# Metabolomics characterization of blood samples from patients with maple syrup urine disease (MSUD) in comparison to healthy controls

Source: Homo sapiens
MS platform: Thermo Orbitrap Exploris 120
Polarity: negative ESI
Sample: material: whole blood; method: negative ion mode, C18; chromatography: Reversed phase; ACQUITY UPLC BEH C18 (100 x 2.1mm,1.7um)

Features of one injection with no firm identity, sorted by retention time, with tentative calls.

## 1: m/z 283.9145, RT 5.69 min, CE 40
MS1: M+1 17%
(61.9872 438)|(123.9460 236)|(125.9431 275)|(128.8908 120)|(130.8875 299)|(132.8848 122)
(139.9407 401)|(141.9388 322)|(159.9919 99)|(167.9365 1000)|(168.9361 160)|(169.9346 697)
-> Reads as inorganic or metal-containing ion.

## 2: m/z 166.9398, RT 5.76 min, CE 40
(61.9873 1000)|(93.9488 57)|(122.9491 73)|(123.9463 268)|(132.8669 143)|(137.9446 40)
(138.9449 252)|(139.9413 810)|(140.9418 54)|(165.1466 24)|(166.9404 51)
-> Reads as inorganic or metal-containing ion. The spectrum may be mixed.

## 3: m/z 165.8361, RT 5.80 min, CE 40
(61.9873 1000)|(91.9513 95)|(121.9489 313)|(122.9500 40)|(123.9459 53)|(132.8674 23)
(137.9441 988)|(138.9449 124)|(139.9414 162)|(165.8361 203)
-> Reads as inorganic or metal-containing ion. The spectrum may be mixed.

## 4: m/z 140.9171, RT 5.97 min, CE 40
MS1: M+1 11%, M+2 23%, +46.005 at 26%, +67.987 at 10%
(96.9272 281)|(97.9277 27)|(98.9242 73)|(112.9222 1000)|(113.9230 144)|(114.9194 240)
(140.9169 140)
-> Reads as inorganic or metal-containing ion.

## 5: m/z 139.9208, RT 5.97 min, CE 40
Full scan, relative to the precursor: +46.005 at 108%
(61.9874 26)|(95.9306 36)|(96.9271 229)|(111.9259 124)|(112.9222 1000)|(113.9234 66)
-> Reads as inorganic or metal-containing ion.

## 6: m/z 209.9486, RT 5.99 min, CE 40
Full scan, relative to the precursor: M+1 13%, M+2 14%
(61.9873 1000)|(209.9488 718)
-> Reads as inorganic or metal-containing ion. A better scan would help confirm this.

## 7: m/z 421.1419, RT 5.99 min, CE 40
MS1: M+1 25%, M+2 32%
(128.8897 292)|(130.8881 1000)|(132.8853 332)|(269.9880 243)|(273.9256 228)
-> Ion formula probably C22H26ClO6-. Much of the strong signal is not assigned to this ion.

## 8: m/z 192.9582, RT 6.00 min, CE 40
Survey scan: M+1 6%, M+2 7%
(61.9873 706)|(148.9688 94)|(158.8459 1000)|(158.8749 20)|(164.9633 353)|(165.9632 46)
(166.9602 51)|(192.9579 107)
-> Reads as inorganic or metal-containing ion.

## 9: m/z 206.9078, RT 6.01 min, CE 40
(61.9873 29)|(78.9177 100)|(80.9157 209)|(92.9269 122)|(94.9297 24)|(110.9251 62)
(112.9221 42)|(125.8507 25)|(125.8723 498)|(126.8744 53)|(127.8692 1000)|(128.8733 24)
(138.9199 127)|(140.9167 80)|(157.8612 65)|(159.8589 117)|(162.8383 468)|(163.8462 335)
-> Reads as inorganic or metal-containing ion. The spectrum may be mixed.

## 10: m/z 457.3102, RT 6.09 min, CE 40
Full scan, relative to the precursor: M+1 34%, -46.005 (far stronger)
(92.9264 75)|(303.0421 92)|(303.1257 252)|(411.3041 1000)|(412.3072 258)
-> Candidate ion formulas, none certain: C32H41O2- (score 0.42, explains 39%). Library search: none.

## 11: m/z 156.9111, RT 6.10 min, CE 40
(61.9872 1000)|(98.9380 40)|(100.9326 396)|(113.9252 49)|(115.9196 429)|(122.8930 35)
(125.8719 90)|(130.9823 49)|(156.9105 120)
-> Reads as inorganic or metal-containing ion.

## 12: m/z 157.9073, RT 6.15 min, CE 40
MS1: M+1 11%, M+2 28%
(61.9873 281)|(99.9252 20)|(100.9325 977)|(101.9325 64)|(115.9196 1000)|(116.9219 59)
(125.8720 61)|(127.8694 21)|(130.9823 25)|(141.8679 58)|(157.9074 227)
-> Reads as inorganic or metal-containing ion.

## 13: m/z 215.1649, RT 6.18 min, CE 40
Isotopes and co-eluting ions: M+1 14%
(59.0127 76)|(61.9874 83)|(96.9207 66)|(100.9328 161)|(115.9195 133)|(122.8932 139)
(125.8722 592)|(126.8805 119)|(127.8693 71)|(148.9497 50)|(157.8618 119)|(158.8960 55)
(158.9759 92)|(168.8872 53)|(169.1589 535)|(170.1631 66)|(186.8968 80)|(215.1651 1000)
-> Ion formula C12H23O3-; adduct and structure open.

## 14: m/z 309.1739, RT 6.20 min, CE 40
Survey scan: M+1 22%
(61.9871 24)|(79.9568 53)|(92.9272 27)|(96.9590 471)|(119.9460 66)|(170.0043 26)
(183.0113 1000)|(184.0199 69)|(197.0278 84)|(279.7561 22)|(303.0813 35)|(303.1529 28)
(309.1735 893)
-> Ion formula probably C14H29O5S-.

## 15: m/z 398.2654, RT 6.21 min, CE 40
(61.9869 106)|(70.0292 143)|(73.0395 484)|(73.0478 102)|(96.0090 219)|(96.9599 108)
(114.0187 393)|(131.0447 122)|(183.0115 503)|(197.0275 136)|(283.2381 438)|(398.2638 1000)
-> Ion formula C20H36N3O5-; adduct and structure open.
Peak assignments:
m/z 70.0292 C3H4NO-
m/z 73.0395 C2H5N2O-
m/z 96.0090 C4H2NO2-
m/z 114.0187 C4H4NO3-
m/z 131.0447 C4H7N2O3-
m/z 283.2381 C16H31N2O2-
m/z 398.2638 C20H36N3O5- (precursor)

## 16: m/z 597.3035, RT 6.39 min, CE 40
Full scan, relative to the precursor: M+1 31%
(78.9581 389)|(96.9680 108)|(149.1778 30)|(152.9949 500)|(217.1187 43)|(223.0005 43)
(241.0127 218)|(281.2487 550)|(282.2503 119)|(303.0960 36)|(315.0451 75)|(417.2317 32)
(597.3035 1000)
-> Ion formula C27H50O12P-; adduct and structure open.
Peak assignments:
m/z 78.9581 O3P-
m/z 96.9680 H2O4P-
m/z 152.9949 C3H6O5P-
m/z 223.0005 C6H8O7P-
m/z 597.3035 C27H50O12P- (precursor)

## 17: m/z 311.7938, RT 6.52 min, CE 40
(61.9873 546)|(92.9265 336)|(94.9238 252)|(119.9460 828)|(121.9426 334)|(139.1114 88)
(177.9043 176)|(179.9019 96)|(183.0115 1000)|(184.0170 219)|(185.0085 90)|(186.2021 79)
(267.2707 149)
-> Reads as inorganic or metal-containing ion.

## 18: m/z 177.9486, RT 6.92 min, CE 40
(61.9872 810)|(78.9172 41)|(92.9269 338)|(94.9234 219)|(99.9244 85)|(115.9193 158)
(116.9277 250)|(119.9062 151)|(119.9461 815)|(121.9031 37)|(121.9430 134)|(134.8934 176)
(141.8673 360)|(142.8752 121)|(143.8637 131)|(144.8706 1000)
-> Reads as inorganic or metal-containing ion. The spectrum may be mixed.

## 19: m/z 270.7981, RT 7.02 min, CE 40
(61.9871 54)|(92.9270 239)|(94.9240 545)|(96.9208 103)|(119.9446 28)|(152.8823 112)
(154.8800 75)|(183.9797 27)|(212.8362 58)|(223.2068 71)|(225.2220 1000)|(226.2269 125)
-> Reads as inorganic or metal-containing ion. The spectrum may be mixed.

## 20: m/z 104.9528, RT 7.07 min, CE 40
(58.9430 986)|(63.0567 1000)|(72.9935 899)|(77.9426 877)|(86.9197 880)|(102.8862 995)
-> Reads as inorganic or metal-containing ion.

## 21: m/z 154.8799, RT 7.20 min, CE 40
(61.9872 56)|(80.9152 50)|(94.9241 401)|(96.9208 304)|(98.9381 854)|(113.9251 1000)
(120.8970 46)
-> Reads as inorganic or metal-containing ion. The spectrum may be mixed.

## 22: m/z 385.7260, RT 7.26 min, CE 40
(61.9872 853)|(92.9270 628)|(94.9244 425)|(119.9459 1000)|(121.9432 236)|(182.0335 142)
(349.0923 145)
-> Reads as inorganic or metal-containing ion.

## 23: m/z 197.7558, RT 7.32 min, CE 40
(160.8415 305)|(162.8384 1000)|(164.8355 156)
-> Reads as inorganic or metal-containing ion. The spectrum may be mixed.

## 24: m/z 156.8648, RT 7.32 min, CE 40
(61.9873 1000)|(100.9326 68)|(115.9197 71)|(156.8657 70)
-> Reads as inorganic or metal-containing ion. The spectrum may be mixed.

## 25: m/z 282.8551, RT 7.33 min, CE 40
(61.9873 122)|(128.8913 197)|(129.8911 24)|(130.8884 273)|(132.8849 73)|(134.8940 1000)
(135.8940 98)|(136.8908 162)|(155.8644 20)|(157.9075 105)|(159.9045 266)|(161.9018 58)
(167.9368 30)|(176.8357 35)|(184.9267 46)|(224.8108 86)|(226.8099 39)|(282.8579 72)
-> Reads as inorganic or metal-containing ion. The spectrum may be mixed.
